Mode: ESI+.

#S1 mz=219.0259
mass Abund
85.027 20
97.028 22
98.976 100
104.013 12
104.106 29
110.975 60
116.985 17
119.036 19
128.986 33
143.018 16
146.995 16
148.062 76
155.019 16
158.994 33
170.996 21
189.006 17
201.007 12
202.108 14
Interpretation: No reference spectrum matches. No confident formula. Small ions: 97.028 C5H5O2+. Eluted at 14 s.

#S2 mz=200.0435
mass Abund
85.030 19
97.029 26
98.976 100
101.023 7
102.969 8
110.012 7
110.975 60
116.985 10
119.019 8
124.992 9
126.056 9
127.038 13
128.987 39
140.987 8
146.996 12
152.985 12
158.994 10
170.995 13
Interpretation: Reads as calcium adduct ion (CaC4H13N2O3Na+). Eluted at 15 s.

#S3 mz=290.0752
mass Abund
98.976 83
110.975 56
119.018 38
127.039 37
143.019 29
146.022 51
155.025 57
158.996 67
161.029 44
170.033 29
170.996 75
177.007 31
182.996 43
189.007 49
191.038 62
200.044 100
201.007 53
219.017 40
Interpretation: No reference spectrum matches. No confident formula. Small ions: 127.039 C6H7O3+. Eluted at 15 s.

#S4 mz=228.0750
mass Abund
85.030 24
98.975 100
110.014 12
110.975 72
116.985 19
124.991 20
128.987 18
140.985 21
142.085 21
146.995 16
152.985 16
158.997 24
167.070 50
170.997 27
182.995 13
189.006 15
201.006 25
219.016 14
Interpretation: Reads as calcium adduct ion (CaC5H18NO6+). Eluted at 21 s.

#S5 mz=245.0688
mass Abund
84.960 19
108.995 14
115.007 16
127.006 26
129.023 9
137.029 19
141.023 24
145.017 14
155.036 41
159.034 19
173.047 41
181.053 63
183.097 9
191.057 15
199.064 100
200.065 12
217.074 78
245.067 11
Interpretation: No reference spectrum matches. No confident formula. Neutral losses: CO to 217.074, CH2O2 to 199.064, CH2O2 + H2O to 181.053. Eluted at 68 s.

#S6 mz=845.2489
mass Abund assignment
123.044 7 C7H7O2+
139.038 20 C7H7O3+
165.055 13 C9H9O3+
223.093 70
224.098 9
225.110 7
291.086 100 C15H15O6+
292.091 19
423.131 4
644.011 6
Interpretation: Tentative composition C40H45O20+. This scan alone may not settle the call. Eluted at 130 s.
Structure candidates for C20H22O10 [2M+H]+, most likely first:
Oc1ccc(C2Oc3cc(OC4OCC(O)C(O)C4O)cc(O)c3CC2O)cc1O (30%)
OCC1OC(Oc2cc(O)c3c(c2)OC(c2ccc(O)c(O)c2)C(O)C3)C(O)C1O (9%)
not listed (61%)

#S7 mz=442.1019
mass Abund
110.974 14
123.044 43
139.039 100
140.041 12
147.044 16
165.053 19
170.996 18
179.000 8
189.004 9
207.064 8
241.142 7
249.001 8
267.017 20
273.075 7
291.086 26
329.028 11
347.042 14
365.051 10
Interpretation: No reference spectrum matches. No confident formula. Small ions: 139.039 C7H7O3+, 123.044 C7H7O2+. Eluted at 134 s.

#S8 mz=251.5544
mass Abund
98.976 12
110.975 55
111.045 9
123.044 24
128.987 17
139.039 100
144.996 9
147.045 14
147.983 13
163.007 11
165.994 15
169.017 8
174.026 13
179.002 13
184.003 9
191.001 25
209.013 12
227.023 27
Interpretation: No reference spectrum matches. No confident formula. Eluted at 134 s.

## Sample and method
Organism or sample type: Homo sapiens
Mass spectrometer: maXis
Study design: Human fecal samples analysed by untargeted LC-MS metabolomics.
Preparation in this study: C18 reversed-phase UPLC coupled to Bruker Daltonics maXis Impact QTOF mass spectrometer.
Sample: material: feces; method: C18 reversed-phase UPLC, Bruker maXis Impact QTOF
Dataset: ONR - Human- QTOF
Repository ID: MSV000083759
